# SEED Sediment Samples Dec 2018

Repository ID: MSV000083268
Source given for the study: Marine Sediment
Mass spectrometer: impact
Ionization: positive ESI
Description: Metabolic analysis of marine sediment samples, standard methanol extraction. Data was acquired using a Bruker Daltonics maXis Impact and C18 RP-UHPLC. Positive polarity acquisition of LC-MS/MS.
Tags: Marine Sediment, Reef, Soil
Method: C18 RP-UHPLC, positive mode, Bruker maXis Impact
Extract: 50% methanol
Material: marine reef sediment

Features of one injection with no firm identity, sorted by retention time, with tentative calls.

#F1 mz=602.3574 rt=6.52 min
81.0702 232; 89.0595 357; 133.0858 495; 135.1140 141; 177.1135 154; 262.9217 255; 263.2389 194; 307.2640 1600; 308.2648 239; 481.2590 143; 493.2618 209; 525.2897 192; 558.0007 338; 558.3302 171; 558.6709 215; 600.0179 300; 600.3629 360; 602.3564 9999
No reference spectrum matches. Formula: undetermined. Small ions: 133.0858 C6H13O3+, 89.0595 C4H9O2+, 81.0702 C6H9+.

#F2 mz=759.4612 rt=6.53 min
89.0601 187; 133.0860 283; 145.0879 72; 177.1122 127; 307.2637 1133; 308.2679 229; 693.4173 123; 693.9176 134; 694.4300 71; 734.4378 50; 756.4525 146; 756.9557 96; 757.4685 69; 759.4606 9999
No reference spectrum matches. Formula: undetermined. Small ions: 133.0860 C6H13O3+, 89.0601 C4H9O2+.

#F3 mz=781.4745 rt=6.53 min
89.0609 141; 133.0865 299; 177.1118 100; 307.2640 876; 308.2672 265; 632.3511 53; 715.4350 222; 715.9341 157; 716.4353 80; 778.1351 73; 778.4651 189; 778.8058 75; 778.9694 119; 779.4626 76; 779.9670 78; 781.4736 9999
Ion formula probably C42H69O13+. This scan alone may not settle the call.

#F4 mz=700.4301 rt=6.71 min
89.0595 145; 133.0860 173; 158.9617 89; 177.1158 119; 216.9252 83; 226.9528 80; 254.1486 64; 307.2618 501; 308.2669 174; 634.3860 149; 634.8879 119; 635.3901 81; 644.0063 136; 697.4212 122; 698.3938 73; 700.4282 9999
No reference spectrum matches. Formula: undetermined. Small ions: 133.0860 C6H13O3+, 89.0595 C4H9O2+.

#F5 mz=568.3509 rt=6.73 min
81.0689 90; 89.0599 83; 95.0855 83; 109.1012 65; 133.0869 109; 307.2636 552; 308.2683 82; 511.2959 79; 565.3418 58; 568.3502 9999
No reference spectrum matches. Formula: undetermined. Small ions: 109.1012 C8H13+, 95.0855 C7H11+, 89.0599 C4H9O2+.

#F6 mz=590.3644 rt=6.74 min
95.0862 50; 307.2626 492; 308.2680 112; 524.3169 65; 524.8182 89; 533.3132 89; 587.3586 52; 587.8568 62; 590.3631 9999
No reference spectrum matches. Tentative formulas, best first: C31H53NNaO8+ 0.10.

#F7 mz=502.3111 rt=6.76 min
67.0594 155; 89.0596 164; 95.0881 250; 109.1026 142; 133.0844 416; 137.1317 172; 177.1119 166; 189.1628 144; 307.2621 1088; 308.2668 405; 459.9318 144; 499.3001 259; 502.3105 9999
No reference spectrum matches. Formula: undetermined. Small ions: 137.1317 C10H17+, 89.0596 C4H9O2+.

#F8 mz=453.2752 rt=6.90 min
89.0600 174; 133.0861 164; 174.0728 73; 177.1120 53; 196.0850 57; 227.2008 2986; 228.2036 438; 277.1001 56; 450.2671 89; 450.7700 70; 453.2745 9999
[M+H]+ of C27H36N2O4; best candidate, uncertain: Repaglinide, CCOc1cc(CC(=O)NC(CC(C)C)c2ccccc2N2CCCCC2)ccc1C(=O)O. This scan alone may not settle the call. (p = 0.56).
Structure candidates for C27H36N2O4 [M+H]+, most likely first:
- Repaglinide, CCOc1cc(CC(=O)NC(CC(C)C)c2ccccc2N2CCCCC2)ccc1C(=O)O 0.56
- other 0.44
Peak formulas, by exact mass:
- 453.2745: C27H37N2O4+ precursor
- 227.2008: C14H27O2+

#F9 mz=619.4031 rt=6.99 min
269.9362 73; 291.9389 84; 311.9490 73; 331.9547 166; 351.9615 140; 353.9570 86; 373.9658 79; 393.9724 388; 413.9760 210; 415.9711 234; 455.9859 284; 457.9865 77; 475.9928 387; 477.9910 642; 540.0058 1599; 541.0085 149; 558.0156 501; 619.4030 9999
Ion formula probably C30H60NaO11+.

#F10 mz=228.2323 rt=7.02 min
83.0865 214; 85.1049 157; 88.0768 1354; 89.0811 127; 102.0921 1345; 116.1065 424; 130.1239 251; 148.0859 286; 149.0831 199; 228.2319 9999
Ion formula C14H30NO+; adduct and structure open. This scan alone may not settle the call.

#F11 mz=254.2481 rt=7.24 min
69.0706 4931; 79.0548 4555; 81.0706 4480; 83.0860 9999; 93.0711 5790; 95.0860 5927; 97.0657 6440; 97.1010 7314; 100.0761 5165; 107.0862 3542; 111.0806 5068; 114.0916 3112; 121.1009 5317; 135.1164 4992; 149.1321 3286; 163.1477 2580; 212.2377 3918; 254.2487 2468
Ion C16H32NO+, likely [M+H]+ of C16H31NO; structure open. Likely class: Fatty Acyls. (p = 0.72).
Peak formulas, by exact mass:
- 254.2487: C16H32NO+ precursor
- 212.2377: C14H30N+ (C2H2O lost)
- 135.1164: C10H15+
- 121.1009: C9H13+
- 114.0916: C6H12NO+
- 111.0806: C7H11O+
- 107.0862: C8H11+
- 100.0761: C5H10NO+
- 97.1010: C7H13+
- 95.0860: C7H11+
- 83.0860: C6H11+
- 81.0706: C6H9+
- 79.0548: C6H7+
- 69.0706: C5H9+

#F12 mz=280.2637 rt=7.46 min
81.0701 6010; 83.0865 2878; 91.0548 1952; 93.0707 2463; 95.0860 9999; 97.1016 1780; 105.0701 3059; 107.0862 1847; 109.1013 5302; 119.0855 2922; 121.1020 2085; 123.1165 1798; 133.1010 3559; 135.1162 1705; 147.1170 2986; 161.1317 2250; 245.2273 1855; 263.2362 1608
A weak lead: FA 18:2 amide, C18H33NO, [M+H]+. (p = 0.56).
Peak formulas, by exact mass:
- 263.2362: C18H31O+ (NH3 lost)
- 147.1170: C11H15+
- 135.1162: C10H15+
- 133.1010: C10H13+
- 123.1165: C9H15+
- 119.0855: C9H11+
- 109.1013: C8H13+
- 107.0862: C8H11+
- 105.0701: C8H9+
- 97.1016: C7H13+
- 95.0860: C7H11+
- 93.0707: C7H9+
- 91.0548: C7H7+
- 81.0701: C6H9+

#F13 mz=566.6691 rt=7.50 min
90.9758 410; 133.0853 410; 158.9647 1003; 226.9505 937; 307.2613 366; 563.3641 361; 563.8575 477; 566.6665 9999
Likely inorganic or metal-containing ion. This scan alone may not settle the call. (p = 0.78)

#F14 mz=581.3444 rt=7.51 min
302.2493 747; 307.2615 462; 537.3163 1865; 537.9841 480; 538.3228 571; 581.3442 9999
Ion formula probably C33H50NaO7+. (p = 0.80).
Peak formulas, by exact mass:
- 581.3442: C33H50NaO7+ precursor
- 537.3163: C31H46NaO6+ (C2H4O lost)
- 307.2615: C18H36NaO2+

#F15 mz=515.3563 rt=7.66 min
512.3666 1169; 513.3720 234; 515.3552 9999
Ion formula probably C26H52NaO8+.

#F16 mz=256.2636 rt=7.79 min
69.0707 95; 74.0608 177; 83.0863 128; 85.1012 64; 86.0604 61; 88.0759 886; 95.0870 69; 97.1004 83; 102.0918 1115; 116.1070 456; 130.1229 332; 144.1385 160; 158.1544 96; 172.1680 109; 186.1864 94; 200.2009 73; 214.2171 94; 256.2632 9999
Likely Palmitamide, CCCCCCCCCCCCCCCC(N)=O or a close isomer (C16H33NO, [M+H]+). Likely class: Fatty Acyls. (p = 0.75).
Structure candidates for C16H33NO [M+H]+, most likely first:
- Palmitamide, CCCCCCCCCCCCCCCC(N)=O 0.75
- other 0.25
Peak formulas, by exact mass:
- 256.2632: C16H34NO+ precursor
- 214.2171: C13H28NO+ (C3H6 lost)
- 200.2009: C12H26NO+ (C4H8 lost)
- 158.1544: C9H20NO+ (C7H14 lost)
- 144.1385: C8H18NO+
- 130.1229: C7H16NO+
- 116.1070: C6H14NO+
- 102.0918: C5H12NO+
- 97.1004: C7H13+
- 88.0759: C4H10NO+
- 86.0604: C4H8NO+
- 85.1012: C6H13+
- 83.0863: C6H11+
- 74.0608: C3H8NO+
- 69.0707: C5H9+

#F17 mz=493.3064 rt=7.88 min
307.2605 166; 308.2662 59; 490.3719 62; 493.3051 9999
Ion formula probably C30H41N2O4+. This scan alone may not settle the call.

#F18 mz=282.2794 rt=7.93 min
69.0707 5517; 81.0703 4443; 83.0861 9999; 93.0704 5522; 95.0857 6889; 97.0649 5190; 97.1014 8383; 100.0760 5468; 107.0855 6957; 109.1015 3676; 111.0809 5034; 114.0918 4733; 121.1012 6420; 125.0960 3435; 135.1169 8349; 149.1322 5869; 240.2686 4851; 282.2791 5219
A weak lead: FA 18:1 amide, C18H35NO, [M+H]+. (p = 0.51).
Peak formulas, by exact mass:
- 282.2791: C18H36NO+ precursor
- 240.2686: C16H34N+ (C2H2O lost)
- 149.1322: C11H17+
- 135.1169: C10H15+
- 125.0960: C8H13O+
- 121.1012: C9H13+
- 114.0918: C6H12NO+
- 111.0809: C7H11O+
- 109.1015: C8H13+
- 107.0855: C8H11+
- 100.0760: C5H10NO+
- 97.1014: C7H13+
- 97.0649: C6H9O+
- 95.0857: C7H11+
- 93.0704: C7H9+
- 83.0861: C6H11+
- 81.0703: C6H9+
- 69.0707: C5H9+

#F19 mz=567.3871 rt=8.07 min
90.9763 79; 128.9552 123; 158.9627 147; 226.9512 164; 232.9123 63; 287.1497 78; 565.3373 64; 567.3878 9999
Ion formula probably C30H56NaO8+.

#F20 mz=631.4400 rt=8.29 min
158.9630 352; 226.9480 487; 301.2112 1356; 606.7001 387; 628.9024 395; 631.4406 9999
Ion formula probably C32H64NaO10+. This ion alone may not settle the call.

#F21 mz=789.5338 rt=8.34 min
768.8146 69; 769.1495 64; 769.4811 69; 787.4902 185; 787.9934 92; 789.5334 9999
Ion formula probably C40H78NaO13+. This ion alone may not settle the call.

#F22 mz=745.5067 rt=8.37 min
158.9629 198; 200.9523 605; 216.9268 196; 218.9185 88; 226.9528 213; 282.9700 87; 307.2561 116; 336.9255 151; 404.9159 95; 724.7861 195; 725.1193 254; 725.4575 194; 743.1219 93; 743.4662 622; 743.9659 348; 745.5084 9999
Ion formula probably C38H74NaO12+. This ion alone may not settle the call.

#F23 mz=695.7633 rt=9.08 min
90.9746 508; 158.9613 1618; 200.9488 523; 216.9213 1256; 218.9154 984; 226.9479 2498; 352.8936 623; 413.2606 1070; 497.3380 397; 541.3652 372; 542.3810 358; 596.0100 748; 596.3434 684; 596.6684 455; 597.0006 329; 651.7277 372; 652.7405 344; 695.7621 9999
Likely inorganic or metal-containing ion. (p = 0.80)

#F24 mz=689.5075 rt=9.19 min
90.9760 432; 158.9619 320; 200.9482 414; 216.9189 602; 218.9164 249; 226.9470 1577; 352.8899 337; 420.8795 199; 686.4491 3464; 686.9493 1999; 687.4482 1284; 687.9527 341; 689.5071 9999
Likely inorganic or metal-containing ion. (p = 0.80)

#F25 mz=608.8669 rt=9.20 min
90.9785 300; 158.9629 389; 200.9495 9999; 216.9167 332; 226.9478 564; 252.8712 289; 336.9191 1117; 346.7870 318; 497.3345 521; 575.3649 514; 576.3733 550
Likely inorganic or metal-containing ion. (p = 0.80)
